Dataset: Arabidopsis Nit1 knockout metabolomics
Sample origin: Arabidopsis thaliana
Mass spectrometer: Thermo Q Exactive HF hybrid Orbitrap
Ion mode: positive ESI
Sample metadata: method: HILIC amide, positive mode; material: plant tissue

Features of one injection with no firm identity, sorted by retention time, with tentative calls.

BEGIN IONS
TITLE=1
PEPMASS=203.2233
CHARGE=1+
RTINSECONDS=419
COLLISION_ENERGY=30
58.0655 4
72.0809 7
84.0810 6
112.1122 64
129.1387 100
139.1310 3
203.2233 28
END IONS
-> Likely formula C10H26N4 ([M+H]+, ion C10H27N4+). (p = 0.99).
Chance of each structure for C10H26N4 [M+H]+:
- Spermine, NCCCNCCCCNCCCN (30%)
- something else (70%)
Peaks:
- 58.0655 C3H8N+ (C7H19N3 lost)
- 72.0809 C4H10N+ (C6H17N3 lost)
- 84.0810 C5H10N+ (C5H17N3 lost)
- 129.1387 C7H17N2+ (C3H10N2 lost)
- 203.2233 C10H27N4+ (precursor)

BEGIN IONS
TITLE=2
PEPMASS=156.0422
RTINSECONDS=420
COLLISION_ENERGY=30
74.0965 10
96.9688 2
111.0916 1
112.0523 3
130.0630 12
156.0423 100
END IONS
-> Neutral losses: CO2 to 112.0523, C3H9N to 96.9688.

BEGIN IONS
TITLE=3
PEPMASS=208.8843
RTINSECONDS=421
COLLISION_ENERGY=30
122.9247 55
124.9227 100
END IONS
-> Reads as inorganic or metal-containing ion. A better scan would help confirm this. (p = 0.78)

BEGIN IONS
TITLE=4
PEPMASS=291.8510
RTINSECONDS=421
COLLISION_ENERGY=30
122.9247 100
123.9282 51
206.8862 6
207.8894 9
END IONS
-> Reads as inorganic or metal-containing ion. (p = 0.80)

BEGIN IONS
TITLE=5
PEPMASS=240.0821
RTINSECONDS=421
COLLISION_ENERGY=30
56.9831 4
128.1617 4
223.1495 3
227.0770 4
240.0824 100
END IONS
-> Composition C10H19KNOS+; not identified further. Another ion of the same compound would help confirm this.

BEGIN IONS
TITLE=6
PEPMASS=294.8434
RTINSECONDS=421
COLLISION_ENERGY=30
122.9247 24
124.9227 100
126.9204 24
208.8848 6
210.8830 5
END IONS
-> Reads as inorganic or metal-containing ion. (p = 0.80)

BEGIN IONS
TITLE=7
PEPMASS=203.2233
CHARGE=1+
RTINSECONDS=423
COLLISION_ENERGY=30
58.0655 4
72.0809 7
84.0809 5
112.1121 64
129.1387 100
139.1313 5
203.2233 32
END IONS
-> Likely formula C10H26N4 ([M+H]+, ion C10H27N4+). Class: Organonitrogen compounds. (p = 0.99).
Chance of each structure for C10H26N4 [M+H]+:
- Spermine, NCCCNCCCCNCCCN (30%)
- something else (70%)
Peaks:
- 58.0655 C3H8N+ (C7H19N3 lost)
- 72.0809 C4H10N+ (C6H17N3 lost)
- 84.0809 C5H10N+ (C5H17N3 lost)
- 129.1387 C7H17N2+ (C3H10N2 lost)
- 203.2233 C10H27N4+ (precursor)

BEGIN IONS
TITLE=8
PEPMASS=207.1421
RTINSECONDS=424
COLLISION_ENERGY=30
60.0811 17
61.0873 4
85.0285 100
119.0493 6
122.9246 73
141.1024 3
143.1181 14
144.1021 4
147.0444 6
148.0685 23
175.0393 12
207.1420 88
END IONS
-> Unassigned. The spectrum may be mixed.

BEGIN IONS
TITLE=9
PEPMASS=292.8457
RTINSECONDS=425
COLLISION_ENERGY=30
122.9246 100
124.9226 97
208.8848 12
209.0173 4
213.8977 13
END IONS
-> Reads as inorganic or metal-containing ion. (p = 0.80)

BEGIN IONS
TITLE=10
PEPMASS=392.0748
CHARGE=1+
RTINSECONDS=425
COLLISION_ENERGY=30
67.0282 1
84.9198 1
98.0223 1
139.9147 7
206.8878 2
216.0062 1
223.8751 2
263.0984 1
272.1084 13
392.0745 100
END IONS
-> Composition C16H19KNO8+; not identified further. Another ion of the same compound would help confirm this.

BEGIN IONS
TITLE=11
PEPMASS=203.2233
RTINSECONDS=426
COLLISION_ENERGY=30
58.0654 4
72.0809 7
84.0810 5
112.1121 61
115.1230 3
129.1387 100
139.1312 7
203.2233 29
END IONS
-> Likely formula C10H26N4 ([M+H]+, ion C10H27N4+). Class: Organonitrogen compounds. (p = 0.98).
Chance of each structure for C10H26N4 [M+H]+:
- Spermine, NCCCNCCCCNCCCN (30%)
- something else (70%)
Peaks:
- 58.0654 C3H8N+ (C7H19N3 lost)
- 72.0809 C4H10N+ (C6H17N3 lost)
- 84.0810 C5H10N+ (C5H17N3 lost)
- 129.1387 C7H17N2+ (C3H10N2 lost)
- 203.2233 C10H27N4+ (precursor)

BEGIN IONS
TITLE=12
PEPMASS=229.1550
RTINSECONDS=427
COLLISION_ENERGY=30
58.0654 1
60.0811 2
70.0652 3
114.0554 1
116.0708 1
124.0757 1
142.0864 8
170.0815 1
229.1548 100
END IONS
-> Likely Tmap, CC(C(=O)N1CCCC1C(=O)[O-])[N+](C)(C)C (C11H21N2O3, [M]+). (p = 0.71).
Chance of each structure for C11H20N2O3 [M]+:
- Tmap, CC(C(=O)N1CCCC1C(=O)[O-])[N+](C)(C)C (71%)
- something else (29%)
Peaks:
- 58.0654 C3H8N+ (C8H13NO3 lost)
- 60.0811 C3H10N+ protonated trimethylamine
- 70.0652 C4H8N+ pyrrolinium (proline/pyrrolidine immonium)
- 114.0554 C5H8NO2+ (C6H13NO lost)
- 116.0708 C5H10NO2+ (C6H11NO lost)
- 124.0757 C7H10NO+ (C4H11NO2 lost)
- 142.0864 C7H12NO2+ (C4H9NO lost)
- 170.0815 C8H12NO3+ (C3H9N lost)
- 229.1548 C11H21N2O3+ (precursor)

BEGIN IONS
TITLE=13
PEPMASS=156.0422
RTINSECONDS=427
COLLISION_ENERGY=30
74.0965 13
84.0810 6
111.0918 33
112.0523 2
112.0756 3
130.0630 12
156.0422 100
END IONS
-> No annotation.

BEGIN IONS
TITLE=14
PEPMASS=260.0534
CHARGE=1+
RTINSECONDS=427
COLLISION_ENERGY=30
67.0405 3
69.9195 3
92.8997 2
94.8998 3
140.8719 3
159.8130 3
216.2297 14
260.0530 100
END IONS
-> Reads as inorganic or metal-containing ion. (p = 0.65)

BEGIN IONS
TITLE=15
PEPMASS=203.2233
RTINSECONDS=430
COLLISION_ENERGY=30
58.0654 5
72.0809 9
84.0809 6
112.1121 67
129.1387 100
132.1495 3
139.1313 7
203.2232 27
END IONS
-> Likely formula C10H26N4 ([M+H]+, ion C10H27N4+). Class: Organonitrogen compounds. (p = 0.98).
Chance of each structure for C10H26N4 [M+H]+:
- Spermine, NCCCNCCCCNCCCN (30%)
- something else (70%)
Peaks:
- 58.0654 C3H8N+ (C7H19N3 lost)
- 72.0809 C4H10N+ (C6H17N3 lost)
- 84.0809 C5H10N+ (C5H17N3 lost)
- 129.1387 C7H17N2+ (C3H10N2 lost)
- 203.2232 C10H27N4+ (precursor)
